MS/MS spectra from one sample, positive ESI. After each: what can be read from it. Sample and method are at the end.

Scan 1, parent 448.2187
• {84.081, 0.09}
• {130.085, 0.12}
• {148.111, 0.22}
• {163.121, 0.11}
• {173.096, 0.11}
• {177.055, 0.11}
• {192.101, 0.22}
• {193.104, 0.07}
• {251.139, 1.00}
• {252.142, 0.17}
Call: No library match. No confident formula. Fragments with one fitting formula: 84.081 C5H10N+. Retention time: 147 s.

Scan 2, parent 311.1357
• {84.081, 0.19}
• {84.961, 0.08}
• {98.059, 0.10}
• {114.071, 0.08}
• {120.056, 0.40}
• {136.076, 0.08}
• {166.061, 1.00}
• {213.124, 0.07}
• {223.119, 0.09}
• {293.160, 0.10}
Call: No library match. Candidate ion formulas, none certain: C13H19N4O5+ (64% of fragment height). If right, neutral C13H18N4O5, [M+H]+. If C13H19N4O5+: peaks explained: 223.119 C10H15N4O2+, 213.124 C10H17N2O3+, 166.061 C7H8N3O2+, 136.076 C8H10NO+, 120.056 C6H6N3+, 98.059 C5H8NO+, 84.081 C5H10N+. Retention time: 28 s.

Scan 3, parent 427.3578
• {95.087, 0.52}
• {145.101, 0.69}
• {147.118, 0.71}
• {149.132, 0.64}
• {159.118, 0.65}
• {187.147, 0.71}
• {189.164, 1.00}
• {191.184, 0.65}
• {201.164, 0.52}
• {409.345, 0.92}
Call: The ion is C29H47O2+. Retention time: 433 s.

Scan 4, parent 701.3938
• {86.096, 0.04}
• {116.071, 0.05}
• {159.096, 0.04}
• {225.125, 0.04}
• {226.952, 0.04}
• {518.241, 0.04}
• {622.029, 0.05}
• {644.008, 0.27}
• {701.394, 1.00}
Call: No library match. No confident formula. Fragments with one fitting formula: 116.071 C5H10NO2+, 86.096 C5H12N+. Retention time: 213 s.

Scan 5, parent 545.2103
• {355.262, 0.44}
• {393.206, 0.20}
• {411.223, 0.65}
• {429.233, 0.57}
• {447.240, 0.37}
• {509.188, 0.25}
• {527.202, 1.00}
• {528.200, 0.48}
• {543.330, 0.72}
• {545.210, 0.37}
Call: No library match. No confident formula. Mass differences fit 2 H2O to 509.188. Retention time: 273 s.

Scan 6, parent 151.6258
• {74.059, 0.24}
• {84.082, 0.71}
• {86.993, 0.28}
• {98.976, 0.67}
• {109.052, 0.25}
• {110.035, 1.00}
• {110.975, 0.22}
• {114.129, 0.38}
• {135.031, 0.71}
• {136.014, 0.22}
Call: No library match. No confident formula. Retention time: 16 s.

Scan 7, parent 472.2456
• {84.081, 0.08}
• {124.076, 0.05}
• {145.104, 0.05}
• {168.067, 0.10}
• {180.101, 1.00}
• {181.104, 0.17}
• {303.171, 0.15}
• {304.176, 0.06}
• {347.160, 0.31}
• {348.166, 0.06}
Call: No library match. No confident formula. Fragments with one fitting formula: 124.076 C7H10NO+, 84.081 C5H10N+. Retention time: 245 s.

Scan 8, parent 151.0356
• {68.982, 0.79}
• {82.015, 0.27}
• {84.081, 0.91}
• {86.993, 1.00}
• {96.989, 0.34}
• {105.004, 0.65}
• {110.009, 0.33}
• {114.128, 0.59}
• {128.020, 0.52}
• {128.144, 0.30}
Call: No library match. No confident formula. Retention time: 13 s.

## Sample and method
Species: Mus musculus
Mass spectrometer: maXis
Preparation in this study: Samples extracted in 1:1 methanol/water with sulfamethazine, homogenized, dried and resuspended with sulfadimethoxine; C18 reversed-phase UHPLC-MS/MS on a Q-Exactive.
Material: feces
Time: day 5 of C21
Treatment: activating DREADD virus with C21
Genotype: TH-Cre
